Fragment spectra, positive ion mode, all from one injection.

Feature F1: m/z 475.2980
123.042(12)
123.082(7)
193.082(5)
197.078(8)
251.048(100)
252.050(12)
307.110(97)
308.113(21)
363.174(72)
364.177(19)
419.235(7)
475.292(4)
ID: C28H44O4P+; most likely C28H43O4P as [M+H]+. No structure assigned. Retention 8.3 min.
Ranked candidates for C28H43O4P [M+H]+: 0.30 bis(2,4-ditert-butylphenyl) hydrogen phosphate, CC(C)(C)c1ccc(OP(=O)(O)Oc2ccc(C(C)(C)C)cc2C(C)(C)C)c(C(C)(C)C)c1; 0.07 bis(2,6-ditert-butylphenyl) hydrogen phosphate, CC(C)(C)c1cccc(C(C)(C)C)c1OP(=O)(O)Oc1c(C(C)(C)C)cccc1C(C)(C)C; 0.04 CC(C)(C)CC(C)(C)c1ccc(OP(=O)(O)Oc2ccc(C(C)(C)CC(C)(C)C)cc2)cc1; 0.03 bis(3,5-ditert-butylphenyl) hydrogen phosphate, CC(C)(C)c1cc(OP(=O)(O)Oc2cc(C(C)(C)C)cc(C(C)(C)C)c2)cc(C(C)(C)C)c1; 0.56 none of these

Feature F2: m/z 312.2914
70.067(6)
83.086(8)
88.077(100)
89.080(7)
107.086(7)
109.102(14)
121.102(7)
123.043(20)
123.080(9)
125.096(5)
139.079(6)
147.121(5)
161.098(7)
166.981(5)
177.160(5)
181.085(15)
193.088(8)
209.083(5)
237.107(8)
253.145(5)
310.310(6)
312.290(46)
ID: Composition C19H38NO2+; not identified further. This scan alone may not settle the call. Retention 8.5 min.

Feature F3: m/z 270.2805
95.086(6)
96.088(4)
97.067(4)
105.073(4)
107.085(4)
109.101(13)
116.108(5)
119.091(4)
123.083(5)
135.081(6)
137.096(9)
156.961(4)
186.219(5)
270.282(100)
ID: Best ion formula, uncertain: C17H36NO+. This scan alone may not settle the call. Retention 8.7 min.

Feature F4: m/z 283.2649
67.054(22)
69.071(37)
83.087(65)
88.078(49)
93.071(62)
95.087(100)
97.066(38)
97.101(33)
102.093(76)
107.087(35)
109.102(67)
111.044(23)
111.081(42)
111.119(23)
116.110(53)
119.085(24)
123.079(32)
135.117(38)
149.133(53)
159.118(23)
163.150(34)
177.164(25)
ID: Composition C18H35O2+; not identified further. Retention 8.9 min.

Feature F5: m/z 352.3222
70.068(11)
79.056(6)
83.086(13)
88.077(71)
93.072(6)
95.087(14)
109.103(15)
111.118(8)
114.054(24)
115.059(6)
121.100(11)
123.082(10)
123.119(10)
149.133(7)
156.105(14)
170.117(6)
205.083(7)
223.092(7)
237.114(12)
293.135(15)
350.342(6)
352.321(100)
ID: C22H42NO2+; most likely C22H41NO2 as [M+H]+. No structure assigned. This scan alone may not settle the call. Retention 9.0 min.
Ranked candidates for C22H41NO2 [M+H]+: 0.30 1-morpholin-4-yloctadec-9-en-1-one, CCCCCCCCC=CCCCCCCCC(=O)N1CCOCC1; 0.70 none of these

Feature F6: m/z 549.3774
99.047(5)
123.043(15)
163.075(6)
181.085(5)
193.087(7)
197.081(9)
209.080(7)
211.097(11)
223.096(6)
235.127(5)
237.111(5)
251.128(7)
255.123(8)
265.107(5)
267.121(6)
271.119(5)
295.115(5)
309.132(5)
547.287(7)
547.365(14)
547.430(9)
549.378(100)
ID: Candidate ion formulas, none certain: C30H54NaO7+ (81% of fragment height). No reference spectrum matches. Retention 9.1 min.

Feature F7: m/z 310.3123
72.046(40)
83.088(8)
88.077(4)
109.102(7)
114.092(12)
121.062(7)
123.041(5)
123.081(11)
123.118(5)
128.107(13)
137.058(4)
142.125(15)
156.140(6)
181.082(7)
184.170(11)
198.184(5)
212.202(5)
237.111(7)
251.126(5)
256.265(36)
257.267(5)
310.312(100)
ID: C20H40NO+; most likely C20H39NO as [M+H]+. No structure assigned. Retention 9.2 min.
Ranked candidates for C20H41NO2 [M+H-H2O]+: 0.09 (2-amino-2-methylpropyl) hexadecanoate, CCCCCCCCCCCCCCCC(=O)OCC(C)(C)N; 0.91 none of these

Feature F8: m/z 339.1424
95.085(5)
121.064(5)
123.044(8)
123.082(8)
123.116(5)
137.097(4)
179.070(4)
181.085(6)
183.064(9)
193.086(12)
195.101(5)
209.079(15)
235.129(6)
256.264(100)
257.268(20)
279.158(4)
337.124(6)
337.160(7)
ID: Mass differences fit C6H10O4 to 193.086. By mass alone: 123.082 C8H11O+. No formula scored well. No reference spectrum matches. Retention 9.5 min.

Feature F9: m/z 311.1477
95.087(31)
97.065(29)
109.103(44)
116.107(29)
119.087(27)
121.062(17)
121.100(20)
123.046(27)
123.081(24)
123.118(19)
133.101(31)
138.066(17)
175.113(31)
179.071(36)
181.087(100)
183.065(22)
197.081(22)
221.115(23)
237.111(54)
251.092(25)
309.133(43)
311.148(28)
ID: Best ion formula, uncertain: C14H24NaO6+. This scan alone may not settle the call. Retention 9.5 min.

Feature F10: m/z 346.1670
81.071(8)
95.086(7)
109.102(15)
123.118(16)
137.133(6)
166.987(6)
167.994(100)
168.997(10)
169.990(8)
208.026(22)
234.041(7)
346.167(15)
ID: Best ion formula, uncertain: C19H24NO5+. This spectrum alone may not be enough to confirm it. Retention 9.6 min.

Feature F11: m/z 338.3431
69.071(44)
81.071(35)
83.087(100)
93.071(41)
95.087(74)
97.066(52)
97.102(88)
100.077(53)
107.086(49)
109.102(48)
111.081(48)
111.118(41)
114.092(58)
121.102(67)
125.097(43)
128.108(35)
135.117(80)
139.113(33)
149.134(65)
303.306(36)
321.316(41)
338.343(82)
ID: C22H44NO+; most likely C22H43NO as [M+H]+. No structure assigned. Retention 9.7 min.

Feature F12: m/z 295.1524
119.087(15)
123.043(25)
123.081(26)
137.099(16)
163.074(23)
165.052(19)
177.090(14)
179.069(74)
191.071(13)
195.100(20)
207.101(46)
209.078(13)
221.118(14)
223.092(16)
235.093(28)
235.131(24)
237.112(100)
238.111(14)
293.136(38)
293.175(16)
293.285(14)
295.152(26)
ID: Mass differences fit C2H4O2 to 235.131. By mass alone: 123.081 C8H11O+. No formula scored well. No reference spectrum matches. Retention 9.7 min.

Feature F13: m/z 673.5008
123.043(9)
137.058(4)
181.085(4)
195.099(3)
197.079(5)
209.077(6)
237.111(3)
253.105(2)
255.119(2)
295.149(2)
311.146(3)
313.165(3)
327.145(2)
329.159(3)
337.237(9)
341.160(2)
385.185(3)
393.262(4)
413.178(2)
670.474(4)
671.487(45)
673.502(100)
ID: Best ion formula, uncertain: C39H70NaO7+. Retention 9.9 min.

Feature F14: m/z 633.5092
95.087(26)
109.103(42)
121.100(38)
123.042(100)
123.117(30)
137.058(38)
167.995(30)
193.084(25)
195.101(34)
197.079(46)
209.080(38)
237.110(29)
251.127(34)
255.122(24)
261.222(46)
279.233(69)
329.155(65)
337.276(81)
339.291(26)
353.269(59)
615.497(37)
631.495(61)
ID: Composition C39H69O6+; not identified further. This scan alone may not settle the call. Retention 9.9 min.

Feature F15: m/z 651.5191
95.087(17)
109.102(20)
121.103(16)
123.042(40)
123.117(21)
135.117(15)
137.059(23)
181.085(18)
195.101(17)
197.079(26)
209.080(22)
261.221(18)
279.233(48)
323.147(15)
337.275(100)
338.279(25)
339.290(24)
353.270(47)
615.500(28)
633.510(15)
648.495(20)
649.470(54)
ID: Mass differences fit H2O to 633.510, 2 H2O to 615.500. Best ion formula, uncertain: C39H71O7+. Another ion of the same compound would help confirm this. Retention 10.0 min.

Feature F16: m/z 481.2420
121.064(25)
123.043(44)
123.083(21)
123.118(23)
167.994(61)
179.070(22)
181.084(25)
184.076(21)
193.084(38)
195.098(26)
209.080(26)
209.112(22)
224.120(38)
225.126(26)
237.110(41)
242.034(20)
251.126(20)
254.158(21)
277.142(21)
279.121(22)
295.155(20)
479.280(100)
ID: Best ion formula, uncertain: C23H38NaO9+. This scan alone may not settle the call. Retention 10.0 min.

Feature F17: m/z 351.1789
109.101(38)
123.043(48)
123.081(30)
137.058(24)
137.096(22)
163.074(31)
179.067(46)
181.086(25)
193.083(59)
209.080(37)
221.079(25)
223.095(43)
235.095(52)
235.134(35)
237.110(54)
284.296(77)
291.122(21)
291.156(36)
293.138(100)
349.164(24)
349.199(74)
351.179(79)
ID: Best ion formula, uncertain: C17H28NaO6+. This scan alone may not settle the call. Retention 10.0 min.

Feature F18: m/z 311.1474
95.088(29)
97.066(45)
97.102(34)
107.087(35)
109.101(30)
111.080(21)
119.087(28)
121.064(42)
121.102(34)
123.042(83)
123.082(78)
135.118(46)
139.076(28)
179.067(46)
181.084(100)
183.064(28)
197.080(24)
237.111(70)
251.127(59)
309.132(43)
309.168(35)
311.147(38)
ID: Mass differences fit C2H4O2 to 251.127. Best ion formula, uncertain: C14H24NaO6+. Retention 10.0 min.

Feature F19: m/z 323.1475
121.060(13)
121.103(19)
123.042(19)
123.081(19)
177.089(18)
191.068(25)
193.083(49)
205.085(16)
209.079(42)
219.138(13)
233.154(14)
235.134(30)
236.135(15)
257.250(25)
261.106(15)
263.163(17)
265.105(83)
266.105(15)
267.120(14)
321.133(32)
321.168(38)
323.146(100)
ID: Mass differences fit C6H10O4 to 177.089. No formula scored well. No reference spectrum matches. Retention 10.0 min.

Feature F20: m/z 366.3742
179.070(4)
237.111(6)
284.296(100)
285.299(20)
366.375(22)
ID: [M+H]+ of C24H47NO; probably N-cyclohexyloctadecanamide, CCCCCCCCCCCCCCCCCC(=O)NC1CCCCC1 or a near isomer. This scan alone may not settle the call. Retention 10.1 min.
Ranked candidates for C24H47NO [M+H]+: 0.73 N-cyclohexyloctadecanamide, CCCCCCCCCCCCCCCCCC(=O)NC1CCCCC1; 0.27 none of these

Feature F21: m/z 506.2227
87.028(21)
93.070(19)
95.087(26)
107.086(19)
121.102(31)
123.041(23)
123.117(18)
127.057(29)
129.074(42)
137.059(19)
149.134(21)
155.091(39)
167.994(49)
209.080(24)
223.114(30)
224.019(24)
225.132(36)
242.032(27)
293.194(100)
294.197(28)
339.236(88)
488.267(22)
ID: By mass alone: 149.134 C11H17+, 123.117 C9H15+, 121.102 C9H13+, 107.086 C8H11+, 95.087 C7H11+, 93.070 C7H9+. No formula scored well. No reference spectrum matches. Retention 10.1 min.

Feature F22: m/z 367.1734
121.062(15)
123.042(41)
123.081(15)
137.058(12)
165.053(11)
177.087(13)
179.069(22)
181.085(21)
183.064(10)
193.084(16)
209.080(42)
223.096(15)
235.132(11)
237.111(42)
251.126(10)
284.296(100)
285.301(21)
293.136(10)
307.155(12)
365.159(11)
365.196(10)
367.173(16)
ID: Mass differences fit C2H4O2 to 307.155, C5H8O4 to 235.132. Best ion formula, uncertain: C17H28NaO7+. This spectrum alone may not be enough to confirm it. Retention 10.1 min.

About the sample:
Source given for the study: food metagenome
Mass spectrometer: maXis
Material: food and beverage
Method: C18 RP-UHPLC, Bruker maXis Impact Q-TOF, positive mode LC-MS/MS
Extract: ethanol
Data set: Global Foodomics dataset 3500
Keywords: food
